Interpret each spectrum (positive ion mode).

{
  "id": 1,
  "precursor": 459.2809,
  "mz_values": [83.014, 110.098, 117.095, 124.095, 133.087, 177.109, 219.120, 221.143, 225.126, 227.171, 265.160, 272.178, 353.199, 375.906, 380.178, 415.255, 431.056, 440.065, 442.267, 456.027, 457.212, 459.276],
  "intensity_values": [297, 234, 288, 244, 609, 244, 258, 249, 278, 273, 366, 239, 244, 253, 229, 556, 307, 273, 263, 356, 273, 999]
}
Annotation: [M+H]+ of C20H42O11; a weak lead is decaethylene glycol, OCCOCCOCCOCCOCCOCCOCCOCCOCCOCCO or something close to it. Some main peaks are unassigned, so the spectrum may be mixed. Observed at 2.8 min.

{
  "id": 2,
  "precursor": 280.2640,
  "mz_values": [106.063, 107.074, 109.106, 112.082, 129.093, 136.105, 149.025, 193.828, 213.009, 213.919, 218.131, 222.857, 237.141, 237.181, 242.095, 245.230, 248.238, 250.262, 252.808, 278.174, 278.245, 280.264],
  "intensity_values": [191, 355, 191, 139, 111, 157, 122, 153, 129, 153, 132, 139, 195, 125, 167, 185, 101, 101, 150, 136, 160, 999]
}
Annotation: Best ion formula, uncertain: C18H34NO+. Another ion of the same compound would help confirm this. Observed at 5.0 min.

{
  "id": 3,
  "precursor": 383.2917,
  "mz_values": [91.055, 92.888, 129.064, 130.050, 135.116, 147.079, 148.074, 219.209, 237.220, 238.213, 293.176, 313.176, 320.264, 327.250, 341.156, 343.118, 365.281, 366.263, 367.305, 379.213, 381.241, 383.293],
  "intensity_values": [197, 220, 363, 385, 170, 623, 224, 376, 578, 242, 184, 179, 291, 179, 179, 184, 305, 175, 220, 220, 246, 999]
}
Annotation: Best ion formula, uncertain: C21H39N2O4+. Observed at 6.0 min.

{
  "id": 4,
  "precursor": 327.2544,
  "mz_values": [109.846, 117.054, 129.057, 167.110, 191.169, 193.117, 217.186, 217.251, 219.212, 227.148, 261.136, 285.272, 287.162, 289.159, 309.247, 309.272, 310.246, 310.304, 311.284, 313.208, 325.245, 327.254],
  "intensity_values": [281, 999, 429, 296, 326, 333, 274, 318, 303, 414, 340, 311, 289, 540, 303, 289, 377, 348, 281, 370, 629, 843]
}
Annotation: Best ion formula, uncertain: C19H35O4+. Another ion of the same compound would help confirm this. Some main peaks are unassigned, so the spectrum may be mixed. Observed at 6.1 min.

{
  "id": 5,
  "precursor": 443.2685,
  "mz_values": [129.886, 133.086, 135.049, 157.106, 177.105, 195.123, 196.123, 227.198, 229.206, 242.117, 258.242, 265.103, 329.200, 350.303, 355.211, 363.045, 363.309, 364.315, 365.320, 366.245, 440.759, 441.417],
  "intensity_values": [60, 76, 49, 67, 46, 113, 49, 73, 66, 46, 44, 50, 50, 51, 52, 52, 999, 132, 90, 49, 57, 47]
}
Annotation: [M+H]+ of C20H42O8S; a weak lead is CCCCCCCCCCCCOCCOCCOCCOCCOS(=O)(=O)O or something close to it. Class: Organic sulfuric acids and derivatives. A better scan would help confirm this. Observed at 6.3 min.
Annotated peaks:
  363.309 = C20H43O5+ (loss of SO3)
  195.123 = C8H19O5+
  157.106 = C9H17S+
  135.049 = C5H11O2S+
  133.086 = C6H13O3+
Possible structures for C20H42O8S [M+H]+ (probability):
  CCCCCCCCCCCCOCCOCCOCCOCCOS(=O)(=O)O 0.65
  other 0.35

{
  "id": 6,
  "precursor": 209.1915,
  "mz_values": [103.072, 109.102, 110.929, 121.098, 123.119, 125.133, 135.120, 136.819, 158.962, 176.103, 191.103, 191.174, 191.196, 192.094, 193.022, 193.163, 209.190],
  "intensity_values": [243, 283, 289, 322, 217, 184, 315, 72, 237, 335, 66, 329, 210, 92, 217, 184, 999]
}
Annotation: Best ion formula, uncertain: C14H25O+. A better scan would help confirm this. Some main peaks are unassigned, so the spectrum may be mixed. Observed at 6.7 min.

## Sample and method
Organism: Homo sapiens
MS platform: maXis
Preparation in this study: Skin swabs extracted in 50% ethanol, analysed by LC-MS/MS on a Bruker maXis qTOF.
Sample: material: facial skin swab; time: day 5
Study: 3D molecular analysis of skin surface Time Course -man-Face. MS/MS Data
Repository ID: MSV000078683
